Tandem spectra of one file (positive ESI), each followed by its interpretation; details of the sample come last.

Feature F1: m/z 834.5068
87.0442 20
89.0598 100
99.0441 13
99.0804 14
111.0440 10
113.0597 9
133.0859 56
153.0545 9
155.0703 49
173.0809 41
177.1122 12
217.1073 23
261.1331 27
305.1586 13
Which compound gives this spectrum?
By mass alone: 155.0703 C8H11O3+, 113.0597 C6H9O2+, 99.0804 C6H11O+, 99.0441 C5H7O2+, 89.0598 C4H9O2+, 87.0442 C4H7O2+. Elutes at 3.3 min.

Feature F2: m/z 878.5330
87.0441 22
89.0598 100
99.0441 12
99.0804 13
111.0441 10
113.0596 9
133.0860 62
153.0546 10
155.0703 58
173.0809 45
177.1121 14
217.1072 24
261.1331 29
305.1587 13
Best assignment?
By mass alone: 155.0703 C8H11O3+, 111.0441 C6H7O2+, 99.0804 C6H11O+, 99.0441 C5H7O2+, 89.0598 C4H9O2+, 87.0441 C4H7O2+. Elutes at 3.3 min.

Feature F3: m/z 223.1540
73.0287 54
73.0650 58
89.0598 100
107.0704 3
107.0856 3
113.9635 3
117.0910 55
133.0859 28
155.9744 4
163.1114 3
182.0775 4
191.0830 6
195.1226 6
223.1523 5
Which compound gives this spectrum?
Tentatively 3,6,9,12-Tetraoxatetradecan-1-ol, CCOCCOCCOCCOCCO or a related isomer (C10H22O5, [M+H]+). Class: Organooxygen compounds. Elutes at 3.3 min.
Peak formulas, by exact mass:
  73.0287 C3H5O2+
  73.0650 C4H9O+
  89.0598 C4H9O2+
  117.0910 C6H13O2+
  195.1226 C8H19O5+ loss of C2H4
  223.1523 C10H23O5+ (precursor)
Ranked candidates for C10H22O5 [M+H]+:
  3,6,9,12-Tetraoxatetradecan-1-ol, CCOCCOCCOCCOCCO 0.45
  other 0.55

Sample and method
Source given for the study: environmental samples
Instrument: Q Exactive
Preparation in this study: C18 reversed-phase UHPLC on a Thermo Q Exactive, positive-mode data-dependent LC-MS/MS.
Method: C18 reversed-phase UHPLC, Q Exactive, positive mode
Title: EMP 500 Metabolomics
Keywords: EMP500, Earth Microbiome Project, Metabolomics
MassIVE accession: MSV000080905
